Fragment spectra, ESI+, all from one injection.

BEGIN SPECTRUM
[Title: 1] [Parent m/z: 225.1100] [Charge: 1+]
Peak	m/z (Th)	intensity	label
1	69.071	25	C5H9+
2	81.071	33	C6H9+
3	91.055	51	C7H7+
4	93.071	50	C7H9+
5	95.086	36	C7H11+
6	99.045	44	C5H7O2+
7	105.070	27	C8H9+
8	107.086	49	C8H11+
9	109.066	36	C7H9O+
10	111.045	31	C6H7O2+
11	121.102	27	C9H13+
12	123.081	100	C8H11O+
13	134.097	27
14	147.117	42
15	162.092	29
16	167.107	34	C10H15O2+
17	207.116	38
18	207.139	29
19	208.098	49
20	208.134	48
21	208.171	37
22	225.110	86	precursor
END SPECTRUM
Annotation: Ion formula probably C10H18NaO4+. This spectrum alone may not be enough to confirm it. Confidence 0.67. tR 599 s.

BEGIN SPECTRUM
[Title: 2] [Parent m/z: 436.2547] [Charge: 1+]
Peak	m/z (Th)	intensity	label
1	69.034	11	C4H5O+
2	81.070	12	C6H9+
3	85.029	23	C4H5O2+
4	93.071	60	C7H9+
5	95.086	71	C7H11+
6	97.029	10	C5H5O2+
7	105.019	17	C3H5O4+
8	107.050	25	C7H7O+
9	107.086	58	C8H11+
10	119.086	9	C9H11+
11	127.039	20	C6H7O3+
12	135.117	100	C10H15+
13	136.121	13
14	145.050	10	C6H9O4+
15	149.024	21	C8H5O3+
16	153.128	28	C10H17O+
17	239.165	19	C14H23O3+
18	249.062	16	C9H13O8+
19	257.175	17
20	314.150	12
21	331.177	40	C16H27O7+
22	393.153	11
END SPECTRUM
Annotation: C20H38NO9+; most likely C20H34O9 as [M+NH4]+. No structure assigned. Confidence 0.82. tR 600 s.

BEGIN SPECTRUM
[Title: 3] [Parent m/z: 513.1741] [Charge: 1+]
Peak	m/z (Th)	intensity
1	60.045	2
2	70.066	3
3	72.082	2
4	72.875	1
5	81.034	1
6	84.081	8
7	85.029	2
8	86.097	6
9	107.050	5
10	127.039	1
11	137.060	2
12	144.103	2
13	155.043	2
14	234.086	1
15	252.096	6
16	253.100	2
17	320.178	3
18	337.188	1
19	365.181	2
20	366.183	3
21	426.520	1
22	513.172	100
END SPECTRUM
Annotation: Low-mass fragments fit 144.103 C7H14NO2+, 127.039 C6H7O3+, 107.050 C7H7O+, 86.097 C5H12N+, 85.029 C4H5O2+, 84.081 C5H10N+, 81.034 C5H5O+, 72.082 C4H10N+, 70.066 C4H8N+. tR 600 s.

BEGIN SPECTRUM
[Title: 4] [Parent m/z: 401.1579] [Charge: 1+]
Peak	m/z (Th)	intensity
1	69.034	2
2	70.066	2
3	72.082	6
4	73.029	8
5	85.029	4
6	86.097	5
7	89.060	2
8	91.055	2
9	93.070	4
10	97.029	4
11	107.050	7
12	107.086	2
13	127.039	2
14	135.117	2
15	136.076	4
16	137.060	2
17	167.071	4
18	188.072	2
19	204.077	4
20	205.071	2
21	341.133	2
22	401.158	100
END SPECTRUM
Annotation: Low-mass fragments fit 136.076 C8H10NO+, 135.117 C10H15+, 127.039 C6H7O3+, 107.086 C8H11+, 107.050 C7H7O+, 97.029 C5H5O2+, 93.070 C7H9+, 91.055 C7H7+, 89.060 C4H9O2+, 86.097 C5H12N+, 85.029 C4H5O2+, 72.082 C4H10N+, 70.066 C4H8N+, 69.034 C4H5O+. tR 600 s.

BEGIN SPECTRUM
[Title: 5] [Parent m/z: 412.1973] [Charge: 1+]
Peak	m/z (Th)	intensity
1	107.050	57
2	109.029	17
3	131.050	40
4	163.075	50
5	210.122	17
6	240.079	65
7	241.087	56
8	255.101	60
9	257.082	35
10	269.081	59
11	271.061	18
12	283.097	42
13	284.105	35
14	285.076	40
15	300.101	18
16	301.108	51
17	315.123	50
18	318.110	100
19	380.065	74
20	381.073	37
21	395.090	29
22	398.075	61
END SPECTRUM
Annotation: Low-mass fragments fit 109.029 C6H5O2+, 107.050 C7H7O+. tR 601 s.

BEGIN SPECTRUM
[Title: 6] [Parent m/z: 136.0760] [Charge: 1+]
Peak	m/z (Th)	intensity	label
1	57.071	2
2	67.055	7	C5H7+
3	69.034	2	C4H5O+
4	69.071	2	C5H9+
5	79.055	5	C6H7+
6	80.050	8	C5H6N+
7	81.071	25	C6H9+
8	91.055	6	C7H7+
9	93.070	4	C7H9+
10	94.042	7	C6H6O+•
11	94.066	4	C6H8N+
12	95.050	2	C6H7O+
13	95.086	24
14	108.081	3	C7H10N+
15	108.089	2
16	109.065	3	C7H9O+
17	109.077	5
18	109.102	5
19	118.066	4	C8H8N+
20	119.050	2	C8H7O+
21	122.037	28
22	136.076	100	precursor
END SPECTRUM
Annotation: The ion is C8H10NO+. Confidence 1.00. tR 601 s.

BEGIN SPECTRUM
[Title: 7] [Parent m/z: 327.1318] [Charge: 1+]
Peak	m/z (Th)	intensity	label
1	81.071	3	C6H9+
2	89.060	4
3	91.055	3	C7H7+
4	93.070	2	C7H9+
5	95.086	2	C7H11+
6	98.985	41
7	107.050	4	C7H7O+
8	131.050	2	C9H7O+
9	132.042	5	C6H7NNaO+
10	133.065	2	C9H9O+
11	133.086	2
12	137.060	8	C8H9O2+
13	163.076	4	C10H11O2+
14	174.993	9
15	191.056	23	C8H10NNaO3+•
16	192.060	3
17	204.064	2	C9H11NNaO3+
18	221.057	2	C10H9N2O4+
19	251.001	4
20	252.079	2
21	295.097	7
22	327.132	100	precursor
END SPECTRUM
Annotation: Ion formula probably C16H20N2NaO4+. Confidence 0.65. tR 601 s.
Chance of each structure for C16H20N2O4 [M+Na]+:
Tomaymycin, CC=C1CC2C(OC)Nc3cc(O)c(OC)cc3C(=O)N2C1: 0.22
other: 0.78

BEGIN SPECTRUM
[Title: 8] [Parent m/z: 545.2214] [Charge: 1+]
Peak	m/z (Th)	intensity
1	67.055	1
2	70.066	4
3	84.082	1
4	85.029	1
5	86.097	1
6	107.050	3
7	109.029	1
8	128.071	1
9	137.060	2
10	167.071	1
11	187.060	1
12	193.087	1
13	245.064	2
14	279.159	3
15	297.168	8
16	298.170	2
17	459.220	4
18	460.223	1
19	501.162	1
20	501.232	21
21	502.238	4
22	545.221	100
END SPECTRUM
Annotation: Precursor loses CO2 to 501.232. Low-mass fragments fit 107.050 C7H7O+, 70.066 C4H8N+. tR 601 s.

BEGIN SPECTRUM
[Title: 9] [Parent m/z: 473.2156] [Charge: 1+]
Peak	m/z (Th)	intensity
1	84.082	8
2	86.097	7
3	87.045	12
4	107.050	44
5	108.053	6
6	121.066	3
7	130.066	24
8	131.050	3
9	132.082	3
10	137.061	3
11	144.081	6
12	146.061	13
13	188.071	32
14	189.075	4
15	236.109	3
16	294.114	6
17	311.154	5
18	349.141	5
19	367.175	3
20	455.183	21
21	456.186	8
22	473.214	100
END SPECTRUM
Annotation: Low-mass fragments fit 144.081 C10H10N+, 137.061 C8H9O2+, 132.082 C9H10N+, 130.066 C9H8N+, 121.066 C8H9O+, 107.050 C7H7O+, 87.045 C4H7O2+, 86.097 C5H12N+, 84.082 C5H10N+. tR 602 s.

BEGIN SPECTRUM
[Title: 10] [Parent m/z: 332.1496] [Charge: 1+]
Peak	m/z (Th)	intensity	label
1	91.055	7	C7H7+
2	98.985	5
3	107.050	5	C7H7O+
4	119.050	3
5	121.065	3
6	137.060	100	C8H9O2+
7	138.063	10
8	149.060	3
9	151.076	2
10	154.087	22	C8H12NO2+
11	155.089	2
12	161.060	3
13	167.071	3
14	179.071	2
15	183.081	2
16	195.081	3
17	211.076	2
18	301.108	3
19	315.122	8
20	332.150	26	precursor
END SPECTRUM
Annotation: Tentatively COc1cc(CCC(=O)NCCc2ccc(O)c(O)c2)ccc1O or a related isomer (C18H21NO5, [M+H]+). Confidence 0.50. tR 602 s.
Chance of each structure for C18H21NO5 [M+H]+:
COc1cc(CCC(=O)NCCc2ccc(O)c(O)c2)ccc1O: 0.26
other: 0.74

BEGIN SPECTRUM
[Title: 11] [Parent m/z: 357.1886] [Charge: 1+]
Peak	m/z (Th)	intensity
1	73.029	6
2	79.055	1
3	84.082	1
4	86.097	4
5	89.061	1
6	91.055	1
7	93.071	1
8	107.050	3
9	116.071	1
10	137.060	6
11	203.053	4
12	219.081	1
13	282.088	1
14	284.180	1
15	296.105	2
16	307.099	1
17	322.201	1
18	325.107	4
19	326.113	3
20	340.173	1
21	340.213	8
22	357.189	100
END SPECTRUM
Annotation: Low-mass fragments fit 116.071 C5H10NO2+, 107.050 C7H7O+, 93.071 C7H9+, 91.055 C7H7+, 89.061 C4H9O2+, 86.097 C5H12N+, 84.082 C5H10N+, 79.055 C6H7+, 73.029 C3H5O2+. tR 602 s.

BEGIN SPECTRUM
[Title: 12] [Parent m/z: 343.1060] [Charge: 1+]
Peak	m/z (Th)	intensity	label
1	89.060	5
2	91.055	5	C7H7+
3	117.034	10	C8H5O+
4	119.049	4	C8H7O+
5	123.045	8	C7H7O2+
6	128.035	4
7	135.027	5
8	137.060	4
9	145.029	46	C9H5O2+
10	149.024	4	C8H5O3+
11	149.060	4	C9H9O2+
12	151.076	8	C9H11O2+
13	163.022	47
14	169.032	4
15	174.040	16
16	177.055	100	C10H9O3+
17	195.048	26
18	206.012	13
19	223.043	5
20	326.070	7
21	327.202	4
22	343.107	5	precursor
END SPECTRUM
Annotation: C16H20KN2O4+; most likely C16H20N2O4 as [M+K]+. No structure assigned. Another ion of the same compound would help confirm this. Confidence 0.86. tR 602 s.

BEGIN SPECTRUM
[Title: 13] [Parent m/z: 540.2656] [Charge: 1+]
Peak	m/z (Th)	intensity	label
1	69.071	20	C5H9+
2	70.066	9
3	81.070	19	C6H9+
4	85.029	9	C4H5O2+
5	95.086	38	C7H11+
6	101.060	19	C5H9O2+
7	119.086	8	C9H11+
8	123.081	9	C8H11O+
9	137.060	58	C8H9O2+
10	163.076	16	C10H11O2+
11	175.076	42	C11H11O2+
12	175.149	9	C13H19+
13	203.143	13
14	221.153	18
15	239.165	87	C14H23O3+
16	257.176	41	C14H25O4+
17	275.186	17
18	362.081	28
19	363.083	56
20	377.103	32
21	378.106	100
22	379.110	20
END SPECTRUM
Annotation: C23H42NO13+; most likely C23H38O13 as [M+NH4]+. No structure assigned. Another ion of the same compound would help confirm this. Confidence 0.76. tR 603 s.

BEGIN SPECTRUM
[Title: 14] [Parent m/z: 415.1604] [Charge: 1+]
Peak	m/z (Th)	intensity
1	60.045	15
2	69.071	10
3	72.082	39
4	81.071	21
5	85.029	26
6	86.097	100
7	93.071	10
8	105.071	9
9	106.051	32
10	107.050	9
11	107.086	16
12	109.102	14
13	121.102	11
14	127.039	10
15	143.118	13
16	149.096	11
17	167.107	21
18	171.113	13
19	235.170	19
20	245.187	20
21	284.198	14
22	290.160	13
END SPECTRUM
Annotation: Low-mass fragments fit 171.113 C8H15N2O2+, 149.096 C10H13O+, 127.039 C6H7O3+, 121.102 C9H13+, 109.102 C8H13+, 107.086 C8H11+, 107.050 C7H7O+, 106.051 C3H8NO3+, 105.071 C8H9+, 93.071 C7H9+, 86.097 C5H12N+, 85.029 C4H5O2+, 81.071 C6H9+, 72.082 C4H10N+, 69.071 C5H9+. tR 603 s.

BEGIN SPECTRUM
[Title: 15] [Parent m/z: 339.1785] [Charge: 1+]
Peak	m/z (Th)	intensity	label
1	79.055	3	C6H7+
2	81.071	5	C6H9+
3	91.055	5	C7H7+
4	96.081	4
5	105.071	3	C8H9+
6	106.050	2
7	107.050	12	C7H7O+
8	114.092	2
9	127.039	2	C6H7O3+
10	137.060	10	C8H9O2+
11	151.039	2	C8H7O3+
12	177.056	11	C10H9O3+
13	209.165	3
14	216.114	5
15	233.096	5
16	234.125	6
17	321.112	3
18	321.169	5	C16H26NaO5+
19	322.167	2
20	322.204	5
21	322.250	6
22	339.179	100	precursor
END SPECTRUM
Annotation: Ion formula probably C16H28NaO6+. This spectrum alone may not be enough to confirm it. Confidence 0.60. tR 603 s.

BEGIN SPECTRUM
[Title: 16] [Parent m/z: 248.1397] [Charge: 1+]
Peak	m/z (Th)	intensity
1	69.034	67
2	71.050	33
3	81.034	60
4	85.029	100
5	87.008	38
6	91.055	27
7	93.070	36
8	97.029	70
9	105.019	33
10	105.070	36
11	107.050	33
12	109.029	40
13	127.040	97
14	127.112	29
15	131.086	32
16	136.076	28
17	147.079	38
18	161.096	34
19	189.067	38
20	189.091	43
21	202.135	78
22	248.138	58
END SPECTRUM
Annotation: Precursor loses CH2O2 to 202.135, C3H9N to 189.067. Low-mass fragments fit 131.086 C10H11+, 127.112 C8H15O+, 109.029 C6H5O2+, 107.050 C7H7O+, 105.070 C8H9+, 97.029 C5H5O2+, 93.070 C7H9+, 91.055 C7H7+, 85.029 C4H5O2+, 81.034 C5H5O+, 71.050 C4H7O+. tR 603 s.

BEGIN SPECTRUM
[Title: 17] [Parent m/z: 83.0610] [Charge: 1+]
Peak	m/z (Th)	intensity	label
1	53.003	2
2	53.039	1
3	55.019	1
4	55.055	14
5	56.050	19	C3H6N+
6	67.055	1
7	83.061	100	precursor
END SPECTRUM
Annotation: Ion formula probably C4H7N2+. Confidence 0.83. tR 604 s.
Chance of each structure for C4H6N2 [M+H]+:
Fomepizole, Cc1cn[nH]c1: 0.09
4-methylimidazole, Cc1cnc[nH]1: 0.07
1-Methylimidazole, Cn1ccnc1: 0.05
2-Methylimidazole, Cc1ncc[nH]1: 0.04
other: 0.75

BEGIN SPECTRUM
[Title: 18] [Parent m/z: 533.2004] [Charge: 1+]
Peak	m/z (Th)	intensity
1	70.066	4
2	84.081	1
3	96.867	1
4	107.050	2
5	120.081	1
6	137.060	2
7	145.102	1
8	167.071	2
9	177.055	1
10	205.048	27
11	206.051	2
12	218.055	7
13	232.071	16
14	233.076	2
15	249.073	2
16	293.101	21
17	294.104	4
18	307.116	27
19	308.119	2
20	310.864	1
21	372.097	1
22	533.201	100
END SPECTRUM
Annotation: Low-mass fragments fit 107.050 C7H7O+, 70.066 C4H8N+. tR 605 s.

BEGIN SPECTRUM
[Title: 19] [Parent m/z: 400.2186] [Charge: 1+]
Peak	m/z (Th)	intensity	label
1	73.029	100	C3H5O2+
2	74.033	5
3	86.097	4
4	89.060	27	C4H9O2+
5	133.086	12	C6H13O3+
6	177.113	3
7	205.107	3
8	327.202	18	C14H31O8+
9	328.206	4
10	355.197	13	C15H31O9+
11	356.200	3
12	400.219	26	precursor
END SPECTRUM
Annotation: Ion formula probably C16H34NO10+. Confidence 0.65. tR 606 s.
Chance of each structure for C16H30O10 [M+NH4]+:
O=C(O)CCOCCOCCOCCOCCOCCOCCC(=O)O: 0.38
O=COCCOCCOCCOCCOCCOCCOCCOC=O (in silico): 0.03
other: 0.59

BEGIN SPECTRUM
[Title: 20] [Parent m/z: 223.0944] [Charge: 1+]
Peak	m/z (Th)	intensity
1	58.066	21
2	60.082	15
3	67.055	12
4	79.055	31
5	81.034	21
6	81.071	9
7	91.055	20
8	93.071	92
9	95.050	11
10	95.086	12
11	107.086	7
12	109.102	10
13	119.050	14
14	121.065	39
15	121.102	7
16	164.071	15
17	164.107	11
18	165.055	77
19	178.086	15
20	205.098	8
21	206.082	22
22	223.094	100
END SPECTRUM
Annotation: Low-mass fragments fit 121.102 C9H13+, 109.102 C8H13+, 107.086 C8H11+, 95.086 C7H11+, 95.050 C6H7O+, 93.071 C7H9+, 81.071 C6H9+, 81.034 C5H5O+, 79.055 C6H7+. tR 606 s.

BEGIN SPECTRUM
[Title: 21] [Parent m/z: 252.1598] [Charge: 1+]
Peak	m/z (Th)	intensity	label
1	79.055	10	C6H7+
2	81.071	17	C6H9+
3	85.029	17	C4H5O2+
4	91.055	9	C7H7+
5	93.071	12	C7H9+
6	95.086	9	C7H11+
7	98.985	53
8	104.108	10	C5H14NO+
9	105.070	10	C8H9+
10	107.050	14	C7H7O+
11	107.086	10	C8H11+
12	109.065	8	C7H9O+
13	109.102	9	C8H13+
14	119.086	10	C9H11+
15	147.117	8	C11H15+
16	167.155	22
17	206.155	67	C13H20NO+
18	207.158	9
19	217.124	8	C14H17O2+
20	234.149	49	C14H20NO2+
21	235.134	18	C14H19O3+
22	252.161	100	precursor
END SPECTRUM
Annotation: C14H22NO3+; most likely C14H21NO3 as [M+H]+. No structure assigned. Confidence 0.76. tR 606 s.

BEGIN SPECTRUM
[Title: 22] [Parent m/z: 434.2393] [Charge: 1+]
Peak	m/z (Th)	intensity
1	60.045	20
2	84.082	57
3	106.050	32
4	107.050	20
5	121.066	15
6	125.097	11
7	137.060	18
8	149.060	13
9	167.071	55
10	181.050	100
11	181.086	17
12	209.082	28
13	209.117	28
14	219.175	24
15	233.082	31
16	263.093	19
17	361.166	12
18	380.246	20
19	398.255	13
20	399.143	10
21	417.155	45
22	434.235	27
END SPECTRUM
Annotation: Low-mass fragments fit 137.060 C8H9O2+, 125.097 C8H13O+, 121.066 C8H9O+, 107.050 C7H7O+, 106.050 C3H8NO3+, 84.082 C5H10N+. tR 606 s.

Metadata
Sample origin: Cyrtopodium glutiniferum
Acquired on: Q Exactive Plus
Preparation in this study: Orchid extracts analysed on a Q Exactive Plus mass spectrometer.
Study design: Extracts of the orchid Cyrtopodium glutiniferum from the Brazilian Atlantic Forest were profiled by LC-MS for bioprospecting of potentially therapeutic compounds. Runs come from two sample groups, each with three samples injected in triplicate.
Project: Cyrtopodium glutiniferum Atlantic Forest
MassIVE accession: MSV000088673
